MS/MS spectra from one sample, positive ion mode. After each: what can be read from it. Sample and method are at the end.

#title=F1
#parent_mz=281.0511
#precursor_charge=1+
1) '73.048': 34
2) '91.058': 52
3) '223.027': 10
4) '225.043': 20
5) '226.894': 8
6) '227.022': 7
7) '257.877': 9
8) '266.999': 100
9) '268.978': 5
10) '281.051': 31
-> Reads as siloxane background ion. tR 0.2 min.

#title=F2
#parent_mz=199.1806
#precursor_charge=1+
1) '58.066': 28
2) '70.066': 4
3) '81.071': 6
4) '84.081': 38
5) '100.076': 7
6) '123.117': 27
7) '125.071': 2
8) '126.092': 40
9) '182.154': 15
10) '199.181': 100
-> By mass alone: 126.092 C7H12NO+, 123.117 C9H15+, 100.076 C5H10NO+. tR 0.3 min.

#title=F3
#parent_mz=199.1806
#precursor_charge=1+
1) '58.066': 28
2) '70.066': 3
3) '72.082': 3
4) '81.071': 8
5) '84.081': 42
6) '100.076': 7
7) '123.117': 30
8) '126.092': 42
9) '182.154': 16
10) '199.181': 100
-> By mass alone: 126.092 C7H12NO+, 123.117 C9H15+, 100.076 C5H10NO+, 84.081 C5H10N+. tR 0.4 min.

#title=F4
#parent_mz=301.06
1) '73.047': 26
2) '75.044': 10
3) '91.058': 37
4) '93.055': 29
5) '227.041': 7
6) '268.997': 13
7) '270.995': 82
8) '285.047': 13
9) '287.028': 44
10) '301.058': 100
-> Reads as inorganic or metal-containing ion. A better scan would help confirm this. tR 0.2 min.

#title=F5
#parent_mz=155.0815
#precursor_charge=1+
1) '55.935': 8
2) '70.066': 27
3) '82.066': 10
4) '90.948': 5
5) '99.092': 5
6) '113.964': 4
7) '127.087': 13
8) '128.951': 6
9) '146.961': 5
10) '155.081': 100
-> By mass alone: 127.087 C6H11N2O+, 99.092 C5H11N2+. tR 0.4 min.

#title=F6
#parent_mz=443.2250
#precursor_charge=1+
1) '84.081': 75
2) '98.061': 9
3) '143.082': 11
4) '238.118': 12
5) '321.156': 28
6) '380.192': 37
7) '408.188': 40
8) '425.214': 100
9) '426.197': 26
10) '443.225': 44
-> By mass alone: 143.082 C6H11N2O2+, 98.061 C5H8NO+. tR 0.3 min.

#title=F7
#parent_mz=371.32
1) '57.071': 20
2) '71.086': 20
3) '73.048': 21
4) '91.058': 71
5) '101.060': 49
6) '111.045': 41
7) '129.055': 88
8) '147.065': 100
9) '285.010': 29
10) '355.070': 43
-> By mass alone: 147.065 C6H11O4+, 129.055 C6H9O3+, 111.045 C6H7O2+, 101.060 C5H9O2+. tR 0.2 min.

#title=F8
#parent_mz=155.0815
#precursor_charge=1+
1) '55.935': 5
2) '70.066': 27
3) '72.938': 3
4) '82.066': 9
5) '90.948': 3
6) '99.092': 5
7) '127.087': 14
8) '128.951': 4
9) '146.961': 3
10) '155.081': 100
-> By mass alone: 127.087 C6H11N2O+, 99.092 C5H11N2+. tR 0.4 min.

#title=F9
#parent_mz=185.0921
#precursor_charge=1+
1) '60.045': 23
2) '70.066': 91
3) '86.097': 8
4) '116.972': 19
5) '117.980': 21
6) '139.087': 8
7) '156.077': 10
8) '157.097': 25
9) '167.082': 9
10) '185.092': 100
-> By mass alone: 167.082 C8H11N2O2+, 157.097 C7H13N2O2+, 156.077 C6H10N3O2+, 139.087 C7H11N2O+, 86.097 C5H12N+. tR 0.4 min.

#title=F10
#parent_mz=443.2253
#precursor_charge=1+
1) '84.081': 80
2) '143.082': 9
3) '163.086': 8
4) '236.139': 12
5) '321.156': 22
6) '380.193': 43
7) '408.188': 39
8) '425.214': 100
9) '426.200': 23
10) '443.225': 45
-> By mass alone: 143.082 C6H11N2O2+. tR 0.3 min.

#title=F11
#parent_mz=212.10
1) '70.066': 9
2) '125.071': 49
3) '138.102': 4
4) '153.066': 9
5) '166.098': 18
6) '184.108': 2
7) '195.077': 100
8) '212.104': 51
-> No annotation. tR 0.3 min.

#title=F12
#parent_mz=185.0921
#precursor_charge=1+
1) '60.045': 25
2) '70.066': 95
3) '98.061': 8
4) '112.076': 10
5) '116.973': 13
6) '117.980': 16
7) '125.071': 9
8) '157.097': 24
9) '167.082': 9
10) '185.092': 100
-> By mass alone: 167.082 C8H11N2O2+, 157.097 C7H13N2O2+, 125.071 C6H9N2O+, 112.076 C6H10NO+, 98.061 C5H8NO+. tR 0.3 min.

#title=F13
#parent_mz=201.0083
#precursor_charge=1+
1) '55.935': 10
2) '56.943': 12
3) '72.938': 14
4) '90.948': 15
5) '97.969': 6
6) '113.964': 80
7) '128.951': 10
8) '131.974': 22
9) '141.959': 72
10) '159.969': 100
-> Reads as inorganic or metal-containing ion. tR 0.2 min.

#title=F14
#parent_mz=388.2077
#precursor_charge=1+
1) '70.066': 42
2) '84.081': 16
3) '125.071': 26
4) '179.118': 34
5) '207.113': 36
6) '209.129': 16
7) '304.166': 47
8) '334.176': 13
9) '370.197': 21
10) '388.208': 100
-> By mass alone: 125.071 C6H9N2O+. tR 0.4 min.

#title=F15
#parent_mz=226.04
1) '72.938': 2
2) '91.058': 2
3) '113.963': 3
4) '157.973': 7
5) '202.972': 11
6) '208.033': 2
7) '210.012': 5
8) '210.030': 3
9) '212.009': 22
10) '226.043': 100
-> Not annotated. tR 0.2 min.

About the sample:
Source: Penicillium commune
Acquired on: Q Exactive Plus
Preparation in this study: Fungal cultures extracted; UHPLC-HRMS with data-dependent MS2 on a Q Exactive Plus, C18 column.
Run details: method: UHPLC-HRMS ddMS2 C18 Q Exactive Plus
Title: environmental fungi dataset 01
Keywords: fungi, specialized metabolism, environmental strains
